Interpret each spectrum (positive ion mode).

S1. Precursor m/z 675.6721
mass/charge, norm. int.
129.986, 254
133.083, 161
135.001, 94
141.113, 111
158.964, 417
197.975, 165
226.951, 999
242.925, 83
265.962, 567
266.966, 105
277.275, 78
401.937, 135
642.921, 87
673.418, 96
Tentative composition C44H87N2O2+. A better scan would help confirm this. Much of the strong signal is not assigned to this ion. Observed at 14.3 min.

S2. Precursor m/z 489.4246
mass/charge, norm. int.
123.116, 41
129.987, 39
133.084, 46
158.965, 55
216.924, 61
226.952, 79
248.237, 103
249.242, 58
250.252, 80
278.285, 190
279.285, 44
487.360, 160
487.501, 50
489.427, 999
The ion is C30H58NaO3+. Another ion of the same compound would help confirm this. Observed at 14.5 min.

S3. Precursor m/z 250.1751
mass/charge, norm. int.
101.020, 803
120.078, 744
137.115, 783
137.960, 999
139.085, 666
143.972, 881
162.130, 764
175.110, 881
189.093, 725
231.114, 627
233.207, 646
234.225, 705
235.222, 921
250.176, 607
Tentative composition C13H25NNaO2+. Another ion of the same compound would help confirm this. Much of the strong signal is not assigned to this ion. Observed at 13.1 min.

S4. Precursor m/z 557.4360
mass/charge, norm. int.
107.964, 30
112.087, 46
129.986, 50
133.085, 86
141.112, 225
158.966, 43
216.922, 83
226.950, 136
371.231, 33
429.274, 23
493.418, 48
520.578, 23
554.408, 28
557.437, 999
Tentative composition C30H62NaO7+. Another ion of the same compound would help confirm this. Observed at 14.8 min.

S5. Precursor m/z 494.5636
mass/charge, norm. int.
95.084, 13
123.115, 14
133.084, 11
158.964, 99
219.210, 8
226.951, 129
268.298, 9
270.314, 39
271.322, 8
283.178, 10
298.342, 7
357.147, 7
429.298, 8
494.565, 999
Tentative composition C34H72N+. A better scan would help confirm this. Observed at 14.7 min.

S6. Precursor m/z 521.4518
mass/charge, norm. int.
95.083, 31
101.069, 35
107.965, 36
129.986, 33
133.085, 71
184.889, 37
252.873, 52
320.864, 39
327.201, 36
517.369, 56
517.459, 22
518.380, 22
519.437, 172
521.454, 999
Fragments with one fitting formula: 101.069 C4H9N2O+. Observed at 14.7 min.

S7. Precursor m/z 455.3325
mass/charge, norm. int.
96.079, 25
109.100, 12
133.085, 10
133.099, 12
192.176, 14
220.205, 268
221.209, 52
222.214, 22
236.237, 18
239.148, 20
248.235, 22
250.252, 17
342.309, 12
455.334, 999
Tentative composition C24H48NaO6+. Another ion of the same compound would help confirm this. Observed at 13.2 min.

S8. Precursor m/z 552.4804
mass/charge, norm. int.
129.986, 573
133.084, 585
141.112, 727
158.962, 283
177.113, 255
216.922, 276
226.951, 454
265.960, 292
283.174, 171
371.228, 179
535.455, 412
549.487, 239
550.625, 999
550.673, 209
Tentative composition C30H66NO7+. A better scan would help confirm this. Much of the strong signal is not assigned to this ion. Observed at 14.8 min.

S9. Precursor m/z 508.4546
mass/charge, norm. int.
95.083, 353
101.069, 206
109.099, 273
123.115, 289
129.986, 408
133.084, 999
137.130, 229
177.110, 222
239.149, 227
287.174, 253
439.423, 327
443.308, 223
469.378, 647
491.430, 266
Fragments with one fitting formula: 101.069 C4H9N2O+. Observed at 14.8 min.

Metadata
Sample origin: Xenorhabdus
Instrument: impact
Preparation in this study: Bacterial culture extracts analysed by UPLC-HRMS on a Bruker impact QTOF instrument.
Title: Xenorhabdus Photorhabdus GoetheUni
Accession: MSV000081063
